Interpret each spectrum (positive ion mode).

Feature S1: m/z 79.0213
79.021=100 <C2H7OS+ (precursor)>
63.998=63
61.011=22 <C2H5S+>
62.019=5
62.990=2
C2H6OS, seen as [M+H]+; assigned to Dimethyl sulfoxide, C[S+](C)[O-]. Retention time: 14.2 min.
Candidates for C2H6OS [M+H]+, with the chance of each: Dimethyl sulfoxide, C[S+](C)[O-] (90%) | not listed (10%)

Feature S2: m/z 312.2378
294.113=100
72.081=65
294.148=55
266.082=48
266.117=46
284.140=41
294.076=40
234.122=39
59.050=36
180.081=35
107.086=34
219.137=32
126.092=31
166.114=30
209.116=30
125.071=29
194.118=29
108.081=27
Ion formula probably C14H34NO6+. Another ion of the same compound would help confirm this. Retention time: 14.2 min.

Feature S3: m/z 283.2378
283.238=100 <C16H31N2O2+ (precursor)>
100.112=90 <C6H14N+>
265.228=80 <C16H29N2O+>
184.134=8 <C10H18NO2+>
127.087=4 <C6H11N2O+>
265.159=3
177.089=3
83.086=3
Likely formula C16H30N2O2 ([M+H]+, ion C16H31N2O2+). Retention time: 14.3 min.
Candidates for C16H30N2O2 [M+H]+, with the chance of each: 1,8-diazacyclooctadecane-9,18-dione, O=C1CCCCCCCCC(=O)NCCCCCCN1 (45%) | not listed (55%)

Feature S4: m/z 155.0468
98.984=100 <H4O4P+>
127.016=17 <C2H8O4P+>
95.049=3
Likely Diethyl hydrogen phosphate, CCOP(=O)(O)OCC (C4H11O4P, [M+H]+). Class: Organic phosphoric acids and derivatives. Retention time: 14.3 min.
Candidates for C4H11O4P [M+H]+, with the chance of each: Diethyl hydrogen phosphate, CCOP(=O)(O)OCC (89%) | not listed (11%)

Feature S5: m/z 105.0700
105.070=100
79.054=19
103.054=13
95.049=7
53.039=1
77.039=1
Composition C8H9+; not identified further. Retention time: 14.3 min.

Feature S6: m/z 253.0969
210.092=100 <C14H12NO+>
253.098=61 <C15H13N2O2+ (precursor)>
180.081=22 <C13H10N+>
208.076=21 <C14H10NO+>
110.060=8 <C6H8NO+>
236.071=4
182.097=3
[M+H]+ of C15H12N2O2; best candidate, uncertain: Oxcarbazepine, NC(=O)N1c2ccccc2CC(=O)c2ccccc21. Class: Benzazepines. Retention time: 14.3 min.
Candidates for C15H12N2O2 [M+H]+, with the chance of each: Oxcarbazepine, NC(=O)N1c2ccccc2CC(=O)c2ccccc21 (59%) | Carbamazepine-10,11-epoxide, NC(=O)N1c2ccccc2C2OC2c2ccccc21 (19%) | not listed (22%)

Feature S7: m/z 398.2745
133.086=100 <C6H13O3+>
89.060=56 <C4H9O2+>
115.076=10 <C6H11O2+>
191.128=5 <C9H19O4+>
59.049=5 <C3H7O+>
101.060=4 <C5H9O2+>
103.076=4
301.030=4
87.044=3
Likely formula C18H36O8 ([M+NH4]+, ion C18H40NO8+). Retention time: 14.3 min.

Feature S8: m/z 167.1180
167.118=100 <C9H15N2O+ (precursor)>
107.086=10 <C8H11+>
121.101=9
125.071=9 <C6H9N2O+>
149.096=8
138.079=4 <C7H10N2O+•>
149.060=4
93.070=4 <C7H9+>
109.065=3 <C7H9O+>
83.061=3 <C4H7N2+>
125.096=3 <C8H13O+>
139.112=2
125.060=2
121.065=2 <C8H9O+>
84.960=2
139.076=2
83.049=2 <C5H7O+>
97.076=2 <C5H9N2+>
Likely formula C9H14N2O ([M+H]+, ion C9H15N2O+). Retention time: 14.3 min.

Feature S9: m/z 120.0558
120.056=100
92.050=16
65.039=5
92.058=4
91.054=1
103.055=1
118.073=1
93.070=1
Composition C6H6N3+; not identified further. Retention time: 14.3 min.

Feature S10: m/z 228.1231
228.122=100 <C11H18NO4+ (precursor)>
60.045=87 <C2H6NO+>
200.107=50
182.097=37
126.092=31 <C7H12NO+>
186.113=30 <C9H16NO3+>
57.070=30 <C4H9+>
210.149=30
159.068=28 <C10H9NO+•>
210.092=26
71.086=24 <C5H11+>
186.091=21
168.081=18
156.081=18 <C11H10N+>
200.071=15
186.100=14
182.118=14 <C10H16NO2+>
85.065=14 <C5H9O+>
Ion formula probably C11H18NO4+. Retention time: 14.4 min.

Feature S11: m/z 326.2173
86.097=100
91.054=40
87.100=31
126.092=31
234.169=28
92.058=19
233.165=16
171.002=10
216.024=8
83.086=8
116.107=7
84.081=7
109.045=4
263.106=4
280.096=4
Small ions: 126.092 C7H12NO+, 116.107 C6H14NO+, 91.054 C7H7+, 86.097 C5H12N+, 84.081 C5H10N+, 83.086 C6H11+. Possible markers: 91.054 (benzyl or tropylium), 86.097 (leucine or isoleucine immonium). Formula: undetermined. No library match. Retention time: 14.4 min.

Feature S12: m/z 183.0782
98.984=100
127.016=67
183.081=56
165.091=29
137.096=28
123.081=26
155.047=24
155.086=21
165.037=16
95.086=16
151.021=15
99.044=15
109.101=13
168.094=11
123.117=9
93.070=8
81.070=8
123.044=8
Precursor loses C2H4 to 155.047, C4H8 to 127.016. Small ions: 123.044 C7H7O2+, 99.044 C5H7O2+, 95.086 C7H11+, 93.070 C7H9+, 81.070 C6H9+. Ranked ion formulas (unconfirmed): C6H16O4P+ 0.10. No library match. Retention time: 14.4 min.

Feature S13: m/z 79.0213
79.021=100 <C2H7OS+ (precursor)>
63.998=62
61.011=21 <C2H5S+>
62.019=5
62.990=2
C2H6OS, seen as [M+H]+; assigned to Dimethyl sulfoxide, C[S+](C)[O-]. Retention time: 14.4 min.
Candidates for C2H6OS [M+H]+, with the chance of each: Dimethyl sulfoxide, C[S+](C)[O-] (90%) | not listed (10%)

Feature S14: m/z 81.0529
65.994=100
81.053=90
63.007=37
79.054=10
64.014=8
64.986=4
Ion formula probably C5H6N+. What was isolated is the M+1 isotope of that ion. Retention time: 14.4 min.

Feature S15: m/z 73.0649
55.055=100 <C4H7+>
73.065=57 <C4H9O+ (precursor)>
58.042=3
Likely formula C4H8O ([M+H]+, ion C4H9O+). Class: Organooxygen compounds. Retention time: 14.4 min.
Candidates for C4H8O [M+H]+, with the chance of each: Butanone, CCC(C)=O (47%) | 2-methylpropanal, CC(C)C=O (11%) | not listed (42%)

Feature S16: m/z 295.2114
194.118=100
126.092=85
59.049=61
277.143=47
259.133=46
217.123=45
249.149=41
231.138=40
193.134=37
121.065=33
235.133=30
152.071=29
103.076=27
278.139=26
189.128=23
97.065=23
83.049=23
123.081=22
Composition C14H31O6+; not identified further. This scan alone may not settle the call. Retention time: 14.5 min.

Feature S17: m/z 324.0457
169.005=100 <C8H6ClO2+>
214.027=77 <C9H9ClNO3+>
156.048=21 <C7H10NOS+>
154.032=15 <C7H8NOS+>
324.046=10 <C15H15ClNO3S+ (precursor)>
138.037=10 <C7H8NS+>
111.027=9 <C6H7S+>
141.010=6 <C7H6ClO+>
115.076=4 <C6H11O2+>
168.021=4 <C8H7ClNO+>
110.019=4
59.049=3
Ion formula probably C15H15ClNO3S+. Retention time: 14.5 min.
Candidates for C15H14ClNO3S [M+H]+, with the chance of each: O=C(O)C(c1ccc(Cl)cc1)[N+]1([O-])CCc2sccc2C1 (in silico) (9%) | O=C(O)C(c1ccccc1Cl)[N+]1([O-])CCc2sccc2C1 (in silico) (5%) | not listed (86%)

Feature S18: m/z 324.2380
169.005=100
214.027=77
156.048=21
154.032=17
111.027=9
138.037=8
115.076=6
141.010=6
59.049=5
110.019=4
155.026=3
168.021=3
Ion formula probably C15H34NO6+. This scan alone may not settle the call. Much of the strong signal is not assigned to this ion. Retention time: 14.5 min.

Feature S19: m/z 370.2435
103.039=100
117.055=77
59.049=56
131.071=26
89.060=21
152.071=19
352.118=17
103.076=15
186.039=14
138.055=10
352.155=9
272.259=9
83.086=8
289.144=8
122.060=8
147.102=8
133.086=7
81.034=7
Small ions: 152.071 C8H10NO2+, 147.102 C7H15O3+, 138.055 C7H8NO2+, 133.086 C6H13O3+, 131.071 C6H11O3+, 122.060 C7H8NO+, 117.055 C5H9O3+, 103.076 C5H11O2+, 103.039 C4H7O3+, 89.060 C4H9O2+, 83.086 C6H11+, 81.034 C5H5O+, 59.049 C3H7O+. Possible markers: 89.060 (polyethylene glycol unit). Ranked ion formulas (unconfirmed): C16H36NO8+ 0.49. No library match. Retention time: 14.5 min.

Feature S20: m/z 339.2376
89.060=100 <C4H9O2+>
59.049=49 <C3H7O+>
103.076=14 <C5H11O2+>
147.102=10 <C7H15O3+>
117.091=5 <C6H13O2+>
87.044=5 <C4H7O2+>
257.154=4
321.150=3
Likely formula C16H34O7 ([M+H]+, ion C16H35O7+). Class: Organooxygen compounds. Retention time: 14.5 min.

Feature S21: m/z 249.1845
249.185=100 <C16H25O2+ (precursor)>
231.138=27
231.175=22 <C16H23O+>
189.128=21 <C13H17O+>
203.143=18 <C14H19O+>
207.175=15 <C14H23O+>
161.096=14 <C11H13O+>
189.164=14 <C14H21+>
191.143=14 <C13H19O+>
149.133=13 <C11H17+>
193.123=13 <C12H17O2+>
175.112=12 <C12H15O+>
191.107=10 <C12H15O2+>
147.117=9 <C11H15+>
203.107=9
107.086=9 <C8H11+>
133.101=9 <C10H13+>
119.086=9 <C9H11+>
Composition C16H25O2+; not identified further. Retention time: 14.5 min.

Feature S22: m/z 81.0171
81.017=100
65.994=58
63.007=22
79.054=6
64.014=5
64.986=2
Precursor loses H2O to 63.007. Formula: undetermined. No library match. Retention time: 14.5 min.

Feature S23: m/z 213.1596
88.076=100 <C4H10NO+>
213.160=53 <C11H21N2O2+ (precursor)>
131.082=8 <C5H11N2O2+>
114.055=6 <C5H8NO2+>
[M+H]+ of C11H20N2O2; best candidate, uncertain: N-cyclohexylmorpholine-4-carboxamide, O=C(NC1CCCCC1)N1CCOCC1. Class: Oxazinanes. Retention time: 14.5 min.
Candidates for C11H20N2O2 [M+H]+, with the chance of each: N-cyclohexylmorpholine-4-carboxamide, O=C(NC1CCCCC1)N1CCOCC1 (53%) | not listed (47%)

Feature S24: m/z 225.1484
207.138=100 <C13H19O2+>
225.149=93 <C13H21O3+ (precursor)>
149.096=71 <C10H13O+>
181.134=59
144.094=55 <C11H12+•>
165.128=42 <C11H17O+>
197.096=41
207.103=38
179.107=38 <C11H15O2+>
123.081=38 <C8H11O+>
189.128=38 <C13H17O+>
179.143=36 <C12H19O+>
99.044=34 <C5H7O2+>
139.076=33 <C8H11O2+>
165.091=33 <C10H13O2+>
109.065=32 <C7H9O+>
183.117=32
169.102=31
Likely formula C13H20O3 ([M+H]+, ion C13H21O3+). Retention time: 14.5 min.

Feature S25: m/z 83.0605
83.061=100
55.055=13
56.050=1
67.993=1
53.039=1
Likely formula C4H6N2 ([M+H]+, ion C4H7N2+). Retention time: 14.5 min.

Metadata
MS platform: Q Exactive HF
Study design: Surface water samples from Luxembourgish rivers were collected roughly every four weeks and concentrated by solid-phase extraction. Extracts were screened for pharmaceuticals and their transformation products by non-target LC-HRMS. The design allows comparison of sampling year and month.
Setting: river, Luxembourg monitoring
Material: river surface water
Method: LC-HRMS Q Exactive HF, positive mode
Extract: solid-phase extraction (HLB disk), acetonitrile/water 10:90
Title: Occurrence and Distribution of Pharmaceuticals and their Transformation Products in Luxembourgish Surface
